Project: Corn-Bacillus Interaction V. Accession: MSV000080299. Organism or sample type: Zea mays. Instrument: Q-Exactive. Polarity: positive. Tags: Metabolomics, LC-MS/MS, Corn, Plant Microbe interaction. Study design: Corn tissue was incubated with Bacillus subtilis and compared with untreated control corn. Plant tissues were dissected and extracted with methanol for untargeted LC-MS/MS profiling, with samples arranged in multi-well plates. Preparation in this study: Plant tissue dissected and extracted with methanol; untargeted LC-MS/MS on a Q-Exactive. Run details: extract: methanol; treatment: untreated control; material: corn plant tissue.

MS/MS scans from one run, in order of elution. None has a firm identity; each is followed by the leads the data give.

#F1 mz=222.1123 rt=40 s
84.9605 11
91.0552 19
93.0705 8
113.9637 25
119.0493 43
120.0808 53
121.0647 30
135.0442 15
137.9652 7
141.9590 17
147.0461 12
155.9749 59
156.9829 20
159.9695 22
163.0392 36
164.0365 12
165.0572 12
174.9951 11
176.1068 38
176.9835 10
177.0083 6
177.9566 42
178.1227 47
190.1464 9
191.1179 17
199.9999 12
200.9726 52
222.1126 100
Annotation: Ion C12H16NO3+, likely [M+H]+ of C12H15NO3; structure open.

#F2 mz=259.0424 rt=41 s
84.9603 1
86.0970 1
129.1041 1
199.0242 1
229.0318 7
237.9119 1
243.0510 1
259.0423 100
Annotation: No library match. No formula scored well. Losses from the precursor: CH2O to 229.0318.

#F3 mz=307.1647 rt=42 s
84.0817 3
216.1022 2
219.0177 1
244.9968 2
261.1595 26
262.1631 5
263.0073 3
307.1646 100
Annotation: Ion formula probably C16H23N2O4+. This scan alone may not settle the call. Confidence 0.72.
Fragment ions: m/z 84.0817 C5H10N+; m/z 216.1022 C13H14NO2+ (C3H9NO2 lost); m/z 261.1595 C15H21N2O2+ (CH2O2 lost); m/z 307.1646 C16H23N2O4+ (precursor)

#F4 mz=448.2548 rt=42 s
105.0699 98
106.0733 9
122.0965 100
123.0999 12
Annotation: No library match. No formula scored well. Low-mass fragments fit 122.0965 C8H12N+, 105.0699 C8H9+.

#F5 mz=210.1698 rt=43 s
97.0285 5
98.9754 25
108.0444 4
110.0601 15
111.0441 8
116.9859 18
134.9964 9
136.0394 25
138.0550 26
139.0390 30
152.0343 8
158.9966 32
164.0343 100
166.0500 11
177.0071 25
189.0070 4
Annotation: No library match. No formula scored well.

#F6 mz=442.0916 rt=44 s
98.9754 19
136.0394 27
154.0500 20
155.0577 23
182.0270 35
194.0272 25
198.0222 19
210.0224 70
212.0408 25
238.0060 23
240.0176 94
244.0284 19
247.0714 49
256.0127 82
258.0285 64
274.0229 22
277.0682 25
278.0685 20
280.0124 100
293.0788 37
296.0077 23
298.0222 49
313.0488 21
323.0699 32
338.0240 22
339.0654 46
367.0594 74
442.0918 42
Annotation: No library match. Formula candidates: C17H20N3O9S+ (score 0.66, explains 100%). If right, neutral C17H19N3O9S, [M+H]+. Assuming C17H20N3O9S+: assigned ions: 367.0594 C15H15N2O7S+, 339.0654 C14H15N2O6S+, 323.0699 C14H15N2O5S+, 313.0488 C12H13N2O6S+, 298.0222 C8H12NO9S+, 296.0077 C8H10NO9S+, 280.0124 C8H10NO8S+, 278.0685 C10H16NO6S+, 277.0682 C9H13N2O8+, 274.0229 C6H12NO9S+, 258.0285 C6H12NO8S+, 256.0127 C6H10NO8S+, 247.0714 C12H11N2O4+, 244.0284 C9H10NO5S+, 240.0176 C6H10NO7S+, 212.0408 C5H10NO8+, 210.0224 C9H8NO3S+, 198.0222 C8H8NO3S+, 194.0272 C9H8NO2S+, 182.0270 C8H8NO2S+, 154.0500 C7H8NO3+, 136.0394 C7H6NO2+, 98.9754 H3O4S+. Losses from the precursor: C2H5NO2 to 367.0594, C5H7NO3 to 313.0488.

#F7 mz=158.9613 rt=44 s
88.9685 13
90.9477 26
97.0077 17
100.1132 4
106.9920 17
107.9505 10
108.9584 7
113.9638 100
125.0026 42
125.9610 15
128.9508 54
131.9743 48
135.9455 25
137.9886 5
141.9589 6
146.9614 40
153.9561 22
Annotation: Reads as inorganic or metal-containing ion. Confidence 0.80.

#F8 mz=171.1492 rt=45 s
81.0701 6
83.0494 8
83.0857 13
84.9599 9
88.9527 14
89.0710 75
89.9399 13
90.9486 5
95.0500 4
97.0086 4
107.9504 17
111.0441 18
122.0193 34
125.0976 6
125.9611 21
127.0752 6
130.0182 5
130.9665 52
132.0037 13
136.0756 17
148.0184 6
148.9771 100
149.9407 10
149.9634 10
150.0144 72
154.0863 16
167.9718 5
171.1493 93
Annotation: Ion formula probably C9H19N2O+. The call may need more than this one scan. Much of the strong signal is not assigned to this ion.

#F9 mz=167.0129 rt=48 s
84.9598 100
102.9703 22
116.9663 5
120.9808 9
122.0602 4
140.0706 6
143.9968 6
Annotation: Reads as inorganic or metal-containing ion. Confidence 0.80.

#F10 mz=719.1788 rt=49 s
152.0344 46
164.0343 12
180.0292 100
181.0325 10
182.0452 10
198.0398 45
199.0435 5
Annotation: Ion formula probably C28H35N2O20+. Confidence 0.58.
Fragment ions: m/z 152.0344 C7H6NO3+; m/z 164.0343 C8H6NO3+; m/z 180.0292 C8H6NO4+; m/z 182.0452 C8H8NO4+; m/z 198.0398 C8H8NO5+
Chance of each structure for C14H17NO10 [2M+H]+: TRIBOA-glucoside, O=C1C(OC2OC(CO)C(O)C(O)C2O)Oc2cc(O)ccc2N1O (0.30); something else (0.70)

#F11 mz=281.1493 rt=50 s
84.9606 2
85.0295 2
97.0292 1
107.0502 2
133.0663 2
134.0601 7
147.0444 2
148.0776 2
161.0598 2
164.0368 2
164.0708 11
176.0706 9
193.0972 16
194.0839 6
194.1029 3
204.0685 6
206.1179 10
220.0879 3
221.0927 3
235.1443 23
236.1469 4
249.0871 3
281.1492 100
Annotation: Ion formula probably C14H21N2O4+. Confidence 0.65.
Fragment ions: m/z 97.0292 C5H5O2+; m/z 107.0502 C7H7O+; m/z 134.0601 C8H8NO+; m/z 147.0444 C9H7O2+; m/z 161.0598 C10H9O2+; m/z 164.0708 C9H10NO2+; m/z 176.0706 C10H10NO2+; m/z 193.0972 C10H13N2O2+ (C4H8O2 lost); m/z 194.0839 C13H10N2+•; m/z 206.1179 C12H16NO2+ (C2H5NO2 lost); m/z 221.0927 C11H13N2O3+ (C3H8O lost); m/z 235.1443 C13H19N2O2+ (CH2O2 lost); m/z 281.1492 C14H21N2O4+ (precursor)
Chance of each structure for C14H20N2O4 [M+H]+: CC(C)NCC(=O)NC(Cc1ccc(O)cc1)C(=O)O (0.18); something else (0.82)

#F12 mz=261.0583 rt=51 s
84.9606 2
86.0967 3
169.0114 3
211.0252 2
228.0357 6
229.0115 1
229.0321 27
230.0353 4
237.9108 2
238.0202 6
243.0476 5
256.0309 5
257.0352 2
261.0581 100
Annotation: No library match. No formula scored well. Losses from the precursor: H2O to 243.0476, CH4O to 229.0321.

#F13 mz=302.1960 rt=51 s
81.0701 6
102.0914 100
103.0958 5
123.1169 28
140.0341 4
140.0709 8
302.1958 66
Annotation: [M+H]+ of C15H27NO5; best candidate, uncertain: CC1(C)CC(OC(=O)CCC(=O)O)CC(C)(C)N1CCO. Confidence 0.65.
Fragment ions: m/z 81.0701 C6H9+; m/z 102.0914 C5H12NO+; m/z 123.1169 C9H15+; m/z 140.0341 C6H6NO3+; m/z 140.0709 C7H10NO2+; m/z 302.1958 C15H28NO5+ (precursor)
Chance of each structure for C15H27NO5 [M+H]+: CC1(C)CC(OC(=O)CCC(=O)O)CC(C)(C)N1CCO (0.65); CC1(C)CC(O)CC(C)(C)N1CCOC(=O)CCC(=O)O (0.05); CCON1C(C)(C)CC(OC(=O)CCC(=O)O)CC1(C)C (0.04); CC(O)N1C(C)(C)CC(OC(=O)CCC(=O)O)CC1(C)C (0.03); something else (0.23)

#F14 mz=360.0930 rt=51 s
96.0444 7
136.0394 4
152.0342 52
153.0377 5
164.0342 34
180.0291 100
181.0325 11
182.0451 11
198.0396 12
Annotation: [M+H]+ of C14H17NO10; a weak lead is TRIBOA-glucoside, O=C1C(OC2OC(CO)C(O)C(O)C2O)Oc2cc(O)ccc2N1O or something close to it. Confidence 0.54.
Fragment ions: m/z 96.0444 C5H6NO+; m/z 136.0394 C7H6NO2+; m/z 152.0342 C7H6NO3+; m/z 164.0342 C8H6NO3+; m/z 180.0291 C8H6NO4+; m/z 182.0451 C8H8NO4+; m/z 198.0396 C8H8NO5+
Chance of each structure for C14H17NO10 [M+H]+: TRIBOA-glucoside, O=C1C(OC2OC(CO)C(O)C(O)C2O)Oc2cc(O)ccc2N1O (0.54); something else (0.46)

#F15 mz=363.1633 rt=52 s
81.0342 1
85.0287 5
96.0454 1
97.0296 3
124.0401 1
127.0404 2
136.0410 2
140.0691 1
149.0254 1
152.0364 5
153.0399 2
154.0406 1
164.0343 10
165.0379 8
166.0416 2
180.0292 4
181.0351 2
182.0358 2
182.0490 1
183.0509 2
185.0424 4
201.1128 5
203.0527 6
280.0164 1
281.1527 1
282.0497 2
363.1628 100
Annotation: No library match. No formula scored well. Low-mass fragments fit 124.0401 C6H6NO2+, 85.0287 C4H5O2+, 81.0342 C5H5O+.

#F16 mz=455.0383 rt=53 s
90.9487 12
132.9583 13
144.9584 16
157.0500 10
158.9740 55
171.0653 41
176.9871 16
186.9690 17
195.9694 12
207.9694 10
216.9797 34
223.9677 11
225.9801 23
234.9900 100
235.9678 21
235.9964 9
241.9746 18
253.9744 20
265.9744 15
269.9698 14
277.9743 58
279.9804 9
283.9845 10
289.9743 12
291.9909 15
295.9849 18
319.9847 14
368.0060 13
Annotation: Reads as inorganic or metal-containing ion. Confidence 0.80.

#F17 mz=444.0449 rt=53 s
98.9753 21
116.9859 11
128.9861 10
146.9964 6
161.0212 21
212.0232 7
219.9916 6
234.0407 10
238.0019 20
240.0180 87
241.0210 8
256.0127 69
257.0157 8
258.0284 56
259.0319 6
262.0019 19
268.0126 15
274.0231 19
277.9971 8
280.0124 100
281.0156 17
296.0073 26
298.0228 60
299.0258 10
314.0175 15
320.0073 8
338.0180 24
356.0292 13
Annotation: Reads as metal adduct ion. Confidence 0.55.

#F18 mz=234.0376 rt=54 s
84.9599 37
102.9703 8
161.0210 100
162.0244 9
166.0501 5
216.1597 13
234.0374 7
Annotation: [M+Na]+ of C9H9NO5, probably DIMBOA, COc1ccc2c(c1)OC(O)C(=O)N2O. Likely class: Benzoxazines. This ion alone may not settle the call. Confidence 0.73.
Fragment ions: m/z 161.0210 C7H6NaO3+ (C2H3NO2 lost); m/z 166.0501 C8H8NO3+ (CHNaO2 lost); m/z 234.0374 C9H9NNaO5+ (precursor)

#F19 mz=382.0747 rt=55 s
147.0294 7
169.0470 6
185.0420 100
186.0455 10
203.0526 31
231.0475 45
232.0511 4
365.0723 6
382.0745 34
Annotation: Ion C14H17NNaO10+, likely [M+Na]+ of C14H17NO10; structure open. This ion alone may not settle the call. Confidence 0.85.
Fragment ions: m/z 147.0294 C5H7O5+; m/z 169.0470 C6H10NaO4+; m/z 185.0420 C6H10NaO5+; m/z 203.0526 C6H12NaO6+; m/z 231.0475 C7H12NaO7+; m/z 382.0745 C14H17NNaO10+ (precursor)
